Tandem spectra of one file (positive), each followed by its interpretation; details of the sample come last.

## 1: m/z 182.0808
S (>33%): [136.076 [C8H10NO+], 165.055]
M (8-33%): [91.054 [C7H7+], 119.049 [C8H7O+], 123.044 [C7H7O2+], 137.077, 147.043 [C9H7O2+], 182.080 [C9H12NO3+ (precursor)]]
W (<8%): [95.048, 97.968, 113.962, 120.051, 159.971, 166.058]
Result: The ion is C9H12NO3+. Class: Carboxylic acids and derivatives. A better scan would help confirm this. RT = 31 s

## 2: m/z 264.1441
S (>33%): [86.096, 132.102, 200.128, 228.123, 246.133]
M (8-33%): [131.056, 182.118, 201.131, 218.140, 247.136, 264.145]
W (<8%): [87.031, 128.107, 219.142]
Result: Likely formula C11H21NO6 ([M+H]+, ion C11H22NO6+). RT = 34 s

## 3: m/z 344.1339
S (>33%): [105.032 [C7H5O+], 163.076, 280.119, 308.112 [C15H18NO6+], 326.122 [C15H20NO7+]]
M (8-33%): [86.096 [C5H12N+], 123.043 [C7H7O2+], 132.102, 136.074 [C8H10NO+], 148.076 [C9H10NO+], 165.057 [C12H7N+•], 182.081 [C9H12NO3+], 309.117, 327.125]
Result: Tentatively N-Fructosyl tyrosine, O=C(O)C(Cc1ccc(O)cc1)NCC1(O)OC(CO)C(O)C1O or a related isomer (C15H21NO8, [M+H]+). Class: Carboxylic acids and derivatives. RT = 37 s.
Structure candidates for C15H21NO8 [M+H]+, most likely first: N-(1-deoxy-fructopyranos-1-yl)-tyrosine betaine, O=C(O)C(Cc1ccc(O)cc1)NCC1(O)OCC(O)C(O)C1O (17%); N-Fructosyl tyrosine, O=C(O)C(Cc1ccc(O)cc1)NCC1(O)OC(CO)C(O)C1O (9%); other (74%)

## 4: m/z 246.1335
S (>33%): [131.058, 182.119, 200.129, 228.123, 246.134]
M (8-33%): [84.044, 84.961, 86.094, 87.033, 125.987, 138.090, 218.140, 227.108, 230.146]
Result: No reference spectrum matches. Formula: undetermined. Precursor loses H2O to 228.123. By mass alone: 84.044 C4H6NO+. Possible markers: 84.044 (glutamate or glutamine fragment). RT = 38 s

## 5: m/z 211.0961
S (>33%): [105.034, 149.060 [C9H9O2+ from *CCOC(=O)c1ccccc1]]
M (8-33%): [77.039]
W (<8%): [84.961, 95.048, 106.034, 112.088, 123.047, 125.989, 136.073, 144.961, 146.158, 175.919, 197.007]
Result: [M+H]+ of C11H14O4, probably 2-(2-Hydroxyethoxy)ethyl benzoate, O=C(OCCOCCO)c1ccccc1. Class: Benzene and substituted derivatives. A better scan would help confirm this. RT = 39 s.
Structure candidates for C11H14O4 [M+H]+, most likely first: 2-(2-Hydroxyethoxy)ethyl benzoate, O=C(OCCOCCO)c1ccccc1 (76%); other (24%)

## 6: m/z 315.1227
S (>33%): [149.059 [C9H9O2+]]
M (8-33%): [105.032 [C7H5O+], 250.107, 278.102, 296.112]
W (<8%): [107.049, 136.075, 148.077, 150.065, 154.050, 160.078, 165.058, 182.081, 297.122]
Result: [M+H]+ of C18H18O5; best candidate, uncertain: Diethylene glycol dibenzoate, O=C(OCCOCCOC(=O)c1ccccc1)c1ccccc1. RT = 40 s.
Structure candidates for C18H18O5 [M+H]+, most likely first: Diethylene glycol dibenzoate, O=C(OCCOCCOC(=O)c1ccccc1)c1ccccc1 (60%); 2,2'-[Oxybis(2,1-ethanediyloxy)]dibenzaldehyde, O=Cc1ccccc1OCCOCCOc1ccccc1C=O (7%); other (33%)

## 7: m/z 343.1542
S (>33%): [105.032, 163.075 [C10H11O2+]]
M (8-33%): [326.126]
W (<8%): [84.079, 107.052, 119.049 [C8H7O+], 123.045, 137.060 [C8H9O2+], 164.079, 182.083, 235.115, 281.110, 298.141, 308.120]
Result: [M+H]+ of C20H22O5; probably Di(propylene glycol) dibenzoate, CC(COCC(C)OC(=O)c1ccccc1)OC(=O)c1ccccc1 or a near isomer. RT = 42 s.
Structure candidates for C20H22O5 [M+H]+, most likely first: Di(propylene glycol) dibenzoate, CC(COCC(C)OC(=O)c1ccccc1)OC(=O)c1ccccc1 (45%); 2-(2-benzoyloxypropoxy)propyl benzoate, CC(COC(=O)c1ccccc1)OCC(C)OC(=O)c1ccccc1 (6%); 3-(3-benzoyloxypropoxy)propyl benzoate, O=C(OCCCOCCCOC(=O)c1ccccc1)c1ccccc1 (5%); other (44%)

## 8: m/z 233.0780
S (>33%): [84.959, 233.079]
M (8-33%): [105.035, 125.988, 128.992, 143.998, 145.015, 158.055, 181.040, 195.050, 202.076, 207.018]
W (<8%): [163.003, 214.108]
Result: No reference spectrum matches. Formula: undetermined. RT = 44 s

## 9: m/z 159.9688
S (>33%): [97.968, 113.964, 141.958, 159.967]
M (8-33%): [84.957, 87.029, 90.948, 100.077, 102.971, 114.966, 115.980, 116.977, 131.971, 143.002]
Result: Likely inorganic or metal-containing ion. RT = 46 s

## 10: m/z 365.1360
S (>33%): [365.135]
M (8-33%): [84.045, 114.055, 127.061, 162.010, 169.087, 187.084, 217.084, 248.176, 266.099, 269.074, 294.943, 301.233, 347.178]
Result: Tentative composition C20H22NaO5+. A better scan would help confirm this. RT = 47 s

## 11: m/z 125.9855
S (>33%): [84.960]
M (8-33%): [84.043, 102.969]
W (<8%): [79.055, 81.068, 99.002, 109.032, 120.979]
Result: Probably not a sample metabolite as such: calcium adduct ion, CaC3H4NO2+. RT = 50 s

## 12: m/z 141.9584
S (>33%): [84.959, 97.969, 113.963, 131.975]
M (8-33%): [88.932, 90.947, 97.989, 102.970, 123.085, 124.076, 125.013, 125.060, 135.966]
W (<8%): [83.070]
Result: Likely inorganic or metal-containing ion. RT = 51 s

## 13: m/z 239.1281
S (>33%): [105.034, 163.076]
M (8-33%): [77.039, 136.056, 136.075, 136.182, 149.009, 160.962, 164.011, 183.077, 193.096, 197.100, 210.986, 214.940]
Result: The ion is C13H19O4+. A better scan would help confirm this. Some main peaks are unassigned, so the spectrum may be mixed. RT = 52 s

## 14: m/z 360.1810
S (>33%): [105.033 [C7H5O+], 163.075 [C10H11O2+]]
M (8-33%): [106.036, 164.076]
W (<8%): [84.043, 86.098, 110.072, 148.031, 163.138, 222.938, 263.050, 265.104, 289.060, 303.186]
Result: The ion is C20H26NO5+. A better scan would help confirm this. RT = 52 s

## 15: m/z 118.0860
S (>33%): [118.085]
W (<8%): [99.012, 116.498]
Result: Tentative composition C5H12NO2+. A better scan would help confirm this. RT = 53 s

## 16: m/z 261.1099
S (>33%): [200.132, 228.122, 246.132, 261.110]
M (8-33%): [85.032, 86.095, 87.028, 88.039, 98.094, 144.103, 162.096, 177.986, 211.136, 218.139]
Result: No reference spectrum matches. Formula: undetermined. By mass alone: 88.039 C3H6NO2+. RT = 54 s

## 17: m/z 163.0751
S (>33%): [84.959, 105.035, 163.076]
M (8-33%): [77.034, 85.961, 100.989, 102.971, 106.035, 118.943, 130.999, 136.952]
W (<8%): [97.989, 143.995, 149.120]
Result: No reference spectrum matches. Formula: undetermined. RT = 55 s

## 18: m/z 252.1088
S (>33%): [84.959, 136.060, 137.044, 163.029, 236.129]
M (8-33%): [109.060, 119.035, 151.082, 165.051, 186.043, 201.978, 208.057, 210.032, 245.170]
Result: The ion is C10H14N5O3+. A better scan would help confirm this. Some main peaks are unassigned, so the spectrum may be mixed. RT = 60 s

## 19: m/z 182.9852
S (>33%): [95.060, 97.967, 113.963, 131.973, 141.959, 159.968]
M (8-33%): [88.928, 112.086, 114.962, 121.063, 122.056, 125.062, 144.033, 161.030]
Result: Likely inorganic or metal-containing ion. A better scan would help confirm this. RT = 63 s

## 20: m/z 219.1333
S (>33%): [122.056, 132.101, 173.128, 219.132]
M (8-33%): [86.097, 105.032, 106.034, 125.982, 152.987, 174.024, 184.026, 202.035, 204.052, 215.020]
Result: The ion is C9H19N2O4+. A better scan would help confirm this. Some main peaks are unassigned, so the spectrum may be mixed. RT = 65 s

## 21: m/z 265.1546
S (>33%): [120.080 [C8H10N+], 166.087]
M (8-33%): [100.075 [C5H10NO+], 121.083, 149.057, 246.133]
W (<8%): [86.096, 98.093, 103.054, 131.052, 167.088, 191.031, 200.127, 218.138]
Result: Tentative composition C14H21N2O3+. This spectrum alone may not be enough to confirm it. RT = 65 s.
Structure candidates for C14H20N2O3 [M+H]+, most likely first: Valylphenylalanine, CC(C)C(N)C(=O)NC(Cc1ccccc1)C(=O)O (15%); other (85%)

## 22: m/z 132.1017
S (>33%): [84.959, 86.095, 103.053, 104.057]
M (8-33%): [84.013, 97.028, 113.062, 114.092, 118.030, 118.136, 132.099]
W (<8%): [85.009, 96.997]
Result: The ion is C6H14NO2+. A better scan would help confirm this. Some main peaks are unassigned, so the spectrum may be mixed. RT = 68 s

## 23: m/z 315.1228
S (>33%): [149.059 [C9H9O2+ from *CCOC(=O)c1ccccc1]]
M (8-33%): [105.032 [C7H5O+ benzoyl], 150.064]
W (<8%): [106.036, 129.067, 132.099, 160.035, 178.089, 180.990, 229.034, 245.993]
Result: [M+H]+ of C18H18O5, probably Diethylene glycol dibenzoate, O=C(OCCOCCOC(=O)c1ccccc1)c1ccccc1. RT = 72 s.
Structure candidates for C18H18O5 [M+H]+, most likely first: Diethylene glycol dibenzoate, O=C(OCCOCCOC(=O)c1ccccc1)c1ccccc1 (84%); other (16%)

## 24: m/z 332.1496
S (>33%): [149.060 [C9H9O2+ from *CCOC(=O)c1ccccc1]]
M (8-33%): [105.033 [C7H5O+ benzoyl], 233.079 [C13H13O4+]]
W (<8%): [77.037, 81.034, 102.947, 130.102, 134.098, 150.062, 151.066, 163.145, 234.144, 238.919, 267.995]
Result: Best structure, with high confidence: Diethylene glycol dibenzoate, O=C(OCCOCCOC(=O)c1ccccc1)c1ccccc1 (C18H18O5, [M+NH4]+). Class: Benzene and substituted derivatives. A better scan would help confirm this. RT = 72 s.
Structure candidates for C18H18O5 [M+NH4]+, most likely first: Diethylene glycol dibenzoate, O=C(OCCOCCOC(=O)c1ccccc1)c1ccccc1 (91%); other (9%)

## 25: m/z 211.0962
S (>33%): [105.033 [C7H5O+ benzoyl], 149.060 [C9H9O2+ from *CCOC(=O)c1ccccc1]]
M (8-33%): [84.959, 150.064]
W (<8%): [100.078, 106.038, 124.074, 125.047, 126.045, 128.027, 149.025, 149.940, 168.997, 181.038]
Result: [M+H]+ of C11H14O4, probably 2-(2-Hydroxyethoxy)ethyl benzoate, O=C(OCCOCCO)c1ccccc1. Class: Benzene and substituted derivatives. A better scan would help confirm this. RT = 74 s.
Structure candidates for C11H14O4 [M+H]+, most likely first: 2-(2-Hydroxyethoxy)ethyl benzoate, O=C(OCCOCCO)c1ccccc1 (77%); other (23%)

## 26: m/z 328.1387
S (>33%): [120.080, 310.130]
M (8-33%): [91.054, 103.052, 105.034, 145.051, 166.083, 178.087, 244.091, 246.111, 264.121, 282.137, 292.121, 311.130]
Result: Likely formula C15H21NO7 ([M+H]+, ion C15H22NO7+). RT = 76 s

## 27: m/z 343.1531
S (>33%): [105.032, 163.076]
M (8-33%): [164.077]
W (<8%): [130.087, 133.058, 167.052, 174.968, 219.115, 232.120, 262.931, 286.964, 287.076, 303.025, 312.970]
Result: Tentative composition C20H23O5+. RT = 76 s

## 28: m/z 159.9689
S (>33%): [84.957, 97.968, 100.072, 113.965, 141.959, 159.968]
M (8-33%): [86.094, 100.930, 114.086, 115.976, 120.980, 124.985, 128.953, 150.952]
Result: Likely inorganic or metal-containing ion. RT = 77 s

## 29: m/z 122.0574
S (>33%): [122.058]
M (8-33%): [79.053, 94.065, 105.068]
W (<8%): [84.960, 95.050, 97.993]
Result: Tentative composition C5H9NNaO+. This ion alone may not settle the call. RT = 77 s

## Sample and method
Sample origin: Homo sapiens
MS platform: maXis
Sample: material: stool; treatment: antibiotic use within <1 month; extract: 90% EtOH; clinical group: vaginal birth
Dataset: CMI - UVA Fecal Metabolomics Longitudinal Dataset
Keywords: CMI, GNPS, Fecal, Metabolomics
Accession: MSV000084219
